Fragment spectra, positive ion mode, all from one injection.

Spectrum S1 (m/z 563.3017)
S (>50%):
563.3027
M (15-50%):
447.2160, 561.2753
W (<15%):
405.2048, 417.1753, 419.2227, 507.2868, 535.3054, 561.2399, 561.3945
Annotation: Precursor loses CO to 535.3054. No confident formula. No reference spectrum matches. Retention time: 611 s.

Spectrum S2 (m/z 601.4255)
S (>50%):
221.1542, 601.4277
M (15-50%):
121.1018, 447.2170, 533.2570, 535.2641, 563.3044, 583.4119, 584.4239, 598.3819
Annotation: Ion formula C40H57O4+; adduct and structure open. Retention time: 614 s.

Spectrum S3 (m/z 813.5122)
S (>50%):
813.5120 [C45H74NaO11+ precursor]
W (<15%):
133.1006 [C10H13+], 147.1199, 184.0750, 185.0430 [C6H10NaO5+], 335.2566 [C19H36NaO3+], 519.2913 [C27H44NaO8+], 520.3018, 535.2868 [C27H44NaO9+], 536.2910
Annotation: Best ion formula, uncertain: C45H74NaO11+. This scan alone may not settle the call. Estimated probability 0.78. Retention time: 620 s.

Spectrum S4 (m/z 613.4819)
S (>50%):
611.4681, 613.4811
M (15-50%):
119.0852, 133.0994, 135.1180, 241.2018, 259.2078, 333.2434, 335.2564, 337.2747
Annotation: Best ion formula, uncertain: C39H65O5+. Retention time: 620 s.

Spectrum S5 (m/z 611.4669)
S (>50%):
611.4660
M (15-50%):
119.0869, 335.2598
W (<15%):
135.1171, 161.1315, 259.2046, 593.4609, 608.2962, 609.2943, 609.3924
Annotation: Ion formula C39H63O5+; adduct and structure open. Retention time: 622 s.

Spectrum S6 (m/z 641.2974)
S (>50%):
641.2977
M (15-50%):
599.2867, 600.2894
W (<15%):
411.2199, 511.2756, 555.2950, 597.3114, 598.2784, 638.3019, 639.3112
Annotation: Precursor loses C2H2O to 599.2867, C3H2O3 to 555.2950. No confident formula. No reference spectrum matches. Retention time: 624 s.

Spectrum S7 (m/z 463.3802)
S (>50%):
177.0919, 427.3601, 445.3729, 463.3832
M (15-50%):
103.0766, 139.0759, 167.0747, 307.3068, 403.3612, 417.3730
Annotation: Fragments with one fitting formula: 139.0759 C8H11O2+. No confident formula. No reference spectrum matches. Retention time: 625 s.

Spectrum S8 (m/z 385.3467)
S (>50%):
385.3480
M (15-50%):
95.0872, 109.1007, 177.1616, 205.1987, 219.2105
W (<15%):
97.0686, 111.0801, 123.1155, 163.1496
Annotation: Best ion formula, uncertain: C27H45O+. Retention time: 627 s.

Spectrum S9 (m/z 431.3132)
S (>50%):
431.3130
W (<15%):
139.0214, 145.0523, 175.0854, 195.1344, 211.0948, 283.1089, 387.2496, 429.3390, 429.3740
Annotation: Best ion formula, uncertain: C25H44NaO4+. Another ion of the same compound would help confirm this. Retention time: 627 s.

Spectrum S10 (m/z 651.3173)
S (>50%):
651.3171 [C38H43N4O6+ precursor]
M (15-50%):
549.2452, 605.2755 [C36H37N4O5+ (C2H6O lost)]
W (<15%):
476.2217 [C32H30NO3+], 521.2565, 531.2413, 547.2352 [C33H31N4O4+], 550.2490 [C37H32N3O2+], 559.2284, 649.2978
Annotation: Ion C38H43N4O6+, likely [M+H]+ of C38H42N4O6; structure open. Estimated probability 0.89. Retention time: 628 s.

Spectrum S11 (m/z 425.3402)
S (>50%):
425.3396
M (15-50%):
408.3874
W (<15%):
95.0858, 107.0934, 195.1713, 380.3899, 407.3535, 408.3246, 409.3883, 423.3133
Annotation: Best ion formula, uncertain: C27H46NaO2+. Another ion of the same compound would help confirm this. Retention time: 628 s.

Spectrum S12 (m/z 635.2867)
S (>50%):
575.2639 [C35H35N4O4+ (C2H4O2 lost)], 635.2854 [C37H39N4O6+ precursor]
M (15-50%):
576.2684
W (<15%):
432.1935, 474.2073 [C32H28NO3+], 475.2126, 519.2340, 577.2761, 607.2921 [C36H39N4O5+ (CO lost)], 609.3064
Annotation: Ion C37H39N4O6+, likely [M+H]+ of C37H38N4O6; structure open. This scan alone may not settle the call. Estimated probability 0.82. Retention time: 630 s.

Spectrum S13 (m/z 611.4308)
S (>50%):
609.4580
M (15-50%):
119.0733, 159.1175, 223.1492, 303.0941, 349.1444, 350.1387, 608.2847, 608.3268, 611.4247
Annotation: Fragments with one fitting formula: 159.1175 C12H15+. No confident formula. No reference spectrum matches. Retention time: 635 s.

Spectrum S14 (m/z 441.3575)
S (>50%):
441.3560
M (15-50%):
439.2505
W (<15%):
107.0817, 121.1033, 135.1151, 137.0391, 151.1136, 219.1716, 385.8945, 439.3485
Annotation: Best ion formula, uncertain: C24H50NaO5+. Another ion of the same compound would help confirm this. Retention time: 636 s.

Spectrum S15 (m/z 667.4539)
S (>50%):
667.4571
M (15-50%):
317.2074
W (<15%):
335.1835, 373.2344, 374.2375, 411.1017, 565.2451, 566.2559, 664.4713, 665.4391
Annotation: Best ion formula, uncertain: C39H64NaO7+. This scan alone may not settle the call. Retention time: 636 s.

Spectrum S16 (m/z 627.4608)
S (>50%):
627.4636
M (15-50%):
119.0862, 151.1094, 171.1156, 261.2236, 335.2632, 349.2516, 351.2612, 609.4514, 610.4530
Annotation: Best ion formula, uncertain: C37H64NaO6+. Retention time: 639 s.

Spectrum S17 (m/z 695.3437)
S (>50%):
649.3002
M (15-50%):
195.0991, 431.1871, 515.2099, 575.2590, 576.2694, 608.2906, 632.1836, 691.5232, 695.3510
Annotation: Precursor loses C2H6O to 649.3002. No confident formula. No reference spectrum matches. Retention time: 640 s.

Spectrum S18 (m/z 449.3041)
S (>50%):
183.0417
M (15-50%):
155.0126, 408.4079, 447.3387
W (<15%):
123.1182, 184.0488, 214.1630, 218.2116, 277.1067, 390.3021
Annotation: No confident formula. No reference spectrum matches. Retention time: 641 s.

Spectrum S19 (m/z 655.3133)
S (>50%):
613.3023 [C35H41N4O6+ (C2H2O lost)], 652.3137, 655.3132 [C37H43N4O7+ precursor]
M (15-50%):
411.2143 [C20H31N2O7+], 577.2730, 612.2950, 653.3026
W (<15%):
512.2696 [C35H34N3O+], 578.2848 [C32H40N3O7+ (C5H3N lost)], 651.3041
Annotation: Best ion formula, uncertain: C37H43N4O7+. Another ion of the same compound would help confirm this. Estimated probability 0.50. Retention time: 641 s.

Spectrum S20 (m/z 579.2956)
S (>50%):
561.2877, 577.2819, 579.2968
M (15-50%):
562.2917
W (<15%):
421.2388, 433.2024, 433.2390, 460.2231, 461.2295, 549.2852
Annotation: Ion C35H39N4O4+, likely [M+H]+ of C35H38N4O4; structure open. Retention time: 642 s.

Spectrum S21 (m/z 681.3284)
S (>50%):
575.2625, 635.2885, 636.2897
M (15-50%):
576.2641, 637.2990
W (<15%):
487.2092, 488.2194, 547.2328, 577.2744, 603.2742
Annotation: Best ion formula, uncertain: C39H45N4O7+. Retention time: 644 s.

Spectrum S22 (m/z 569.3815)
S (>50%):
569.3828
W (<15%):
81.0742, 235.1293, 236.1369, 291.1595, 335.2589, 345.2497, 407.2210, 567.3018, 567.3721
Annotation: Ion formula C33H54NaO6+; adduct and structure open. Another ion of the same compound would help confirm this. Retention time: 645 s.

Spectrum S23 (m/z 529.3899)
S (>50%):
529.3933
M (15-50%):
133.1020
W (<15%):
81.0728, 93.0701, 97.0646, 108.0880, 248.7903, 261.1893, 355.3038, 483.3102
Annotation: Fragments with one fitting formula: 97.0646 C6H9O+, 93.0701 C7H9+. No confident formula. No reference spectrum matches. Retention time: 645 s.

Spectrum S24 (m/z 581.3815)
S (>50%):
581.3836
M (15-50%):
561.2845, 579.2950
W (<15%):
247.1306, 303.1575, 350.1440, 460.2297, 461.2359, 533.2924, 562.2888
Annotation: Best ion formula, uncertain: C34H54NaO6+. Another ion of the same compound would help confirm this. Retention time: 647 s.

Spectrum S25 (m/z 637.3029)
S (>50%):
559.2715 [C35H35N4O3+ (C2H6O3 lost)], 637.3052 [C37H41N4O6+ precursor]
M (15-50%):
560.2739, 619.2924 [C37H39N4O5+ (H2O lost)]
W (<15%):
407.2255 [C29H29NO+•], 429.2091, 459.2183, 473.2403 [C24H33N4O6+], 503.2444, 587.2673 [C36H35N4O4+ (CH6O2 lost)]
Annotation: Best ion formula, uncertain: C37H41N4O6+. Estimated probability 0.83. Retention time: 648 s.

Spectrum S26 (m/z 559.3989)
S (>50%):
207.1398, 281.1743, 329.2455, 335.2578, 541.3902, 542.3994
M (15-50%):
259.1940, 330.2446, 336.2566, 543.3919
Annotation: Ion formula C34H55O6+; adduct and structure open. This scan alone may not settle the call. Retention time: 648 s.

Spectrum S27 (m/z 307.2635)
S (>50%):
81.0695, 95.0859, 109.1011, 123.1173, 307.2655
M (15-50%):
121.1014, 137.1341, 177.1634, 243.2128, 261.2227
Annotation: Ranked ion formulas (unconfirmed): C20H35O2+ (score 0.82, explains 52%). If right, neutral C20H34O2, [M+H]+. Assuming C20H35O2+: fragment formulas: 177.1634 C13H21+, 123.1173 C9H15+, 121.1014 C9H13+, 109.1011 C8H13+, 95.0859 C7H11+, 81.0695 C6H9+. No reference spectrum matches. Retention time: 649 s.

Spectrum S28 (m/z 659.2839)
S (>50%):
659.2853 [C37H40N4NaO6+ precursor]
W (<15%):
537.2225 [C30H32N3NaO5+•], 599.2632 [C35H36N4NaO4+ (C2H4O2 lost)], 600.2717, 601.2688, 615.2923 [C36H40N4NaO4+ (CO2 lost)], 627.2571 [C36H36N4NaO5+ (CH4O lost)], 628.2647 [C36H37N4NaO5+•], 629.2841, 641.2760 [C37H38N4NaO5+ (H2O lost)]
Annotation: Best ion formula, uncertain: C37H40N4NaO6+. Another ion of the same compound would help confirm this. Estimated probability 0.78. Retention time: 651 s.

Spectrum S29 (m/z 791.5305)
S (>50%):
335.2595 [C21H35O3+]
M (15-50%):
135.1150, 184.0744, 277.2173 [C18H29O2+], 336.2643, 351.2522 [C21H35O4+], 611.4678 [C39H63O5+], 612.4752 [C39H64O5+•], 773.5111
W (<15%):
81.0703 [C6H9+]
Annotation: Best ion formula, uncertain: C45H75O11+. Estimated probability 0.87. Retention time: 652 s.
Candidates for C45H74O11 [M+H]+, with the chance of each: oligomycin A, CCC1C=CC=CCC(C)C(O)C(C)(O)C(=O)C(C)C(O)C(C)C(=O)C(C)C(O)C(C)C=CC(=O)OC2C(C)C(CC1)OC1(CCC(C)C(CC(C)O)O1)C2C: 0.09; 21-hydroxy oligomycin C, CCC1C=CC=CCC(C)C(O)C(C)C(=O)C(C)C(O)C(C)C(=O)C(C)C(O)C(C)C=CC(=O)OC2C(C)C(CC1O)OC1(CCC(C)C(CC(C)O)O1)C2C: 0.04; none of these: 0.87

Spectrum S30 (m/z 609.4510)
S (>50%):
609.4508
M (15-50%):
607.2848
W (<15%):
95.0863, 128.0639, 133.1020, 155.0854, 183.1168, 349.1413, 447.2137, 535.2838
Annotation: Best ion formula, uncertain: C39H61O5+. This scan alone may not settle the call. Retention time: 653 s.

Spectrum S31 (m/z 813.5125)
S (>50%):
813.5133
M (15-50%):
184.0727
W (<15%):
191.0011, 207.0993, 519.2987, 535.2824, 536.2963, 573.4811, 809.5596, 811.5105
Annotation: No confident formula. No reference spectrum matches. Retention time: 657 s.

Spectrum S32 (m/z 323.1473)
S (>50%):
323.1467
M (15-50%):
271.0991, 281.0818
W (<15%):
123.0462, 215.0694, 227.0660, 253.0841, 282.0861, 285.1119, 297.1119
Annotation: No confident formula. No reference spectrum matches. Retention time: 658 s.

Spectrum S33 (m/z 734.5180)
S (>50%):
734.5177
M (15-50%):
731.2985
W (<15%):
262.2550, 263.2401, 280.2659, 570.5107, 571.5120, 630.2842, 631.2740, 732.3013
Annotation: Ion formula C40H73NNaO9+; adduct and structure open. Another ion of the same compound would help confirm this. Retention time: 658 s.

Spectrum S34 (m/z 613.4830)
S (>50%):
613.4841 [C39H65O5+ precursor]
M (15-50%):
335.2590 [C21H35O3+]
W (<15%):
95.0865 [C7H11+], 123.1178 [C9H15+], 147.1163 [C11H15+], 261.2209 [C18H29O+], 333.2445, 337.2711, 595.4723 [C39H63O4+ (H2O lost)], 611.4656
Annotation: Ion C39H65O5+, likely [M+H]+ of C39H64O5; structure open. This scan alone may not settle the call. Estimated probability 0.91. Retention time: 659 s.

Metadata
Species: Citrus sinensis
Instrument: maXis 4G
Preparation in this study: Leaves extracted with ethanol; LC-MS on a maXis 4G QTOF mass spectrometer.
Material: leaf
Extract: ethanol
Method: maXis 4G LC-MS
Title: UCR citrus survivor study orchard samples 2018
